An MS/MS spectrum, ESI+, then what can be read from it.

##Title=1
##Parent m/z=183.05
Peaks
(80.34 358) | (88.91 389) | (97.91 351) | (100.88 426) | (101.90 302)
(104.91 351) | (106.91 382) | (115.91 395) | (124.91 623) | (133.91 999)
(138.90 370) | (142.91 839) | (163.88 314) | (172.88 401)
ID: Ion formula probably C6H7N4O3+. This spectrum alone may not be enough to confirm it. It comes off at 137 s.

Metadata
Source given for the study: Bryozoans and Tunicates
Acquired on: maXis
Study design: Benthic interaction samples (mostly bryozoans and tunicates) were collected from ARMS plates in Moorea.
Preparation in this study: Extracted with ethyl acetate and methanol; UPLC-MS/MS on a Bruker maXis qTOF.
Sample: setting: ARMS plates, Moorea, Pacific Ocean; extract: ethyl acetate and methanol; method: UPLC-MS/MS qTOF maXis
Data set: Moorea Interactions 2014 UPLC-MS/MS qTOF Maxis
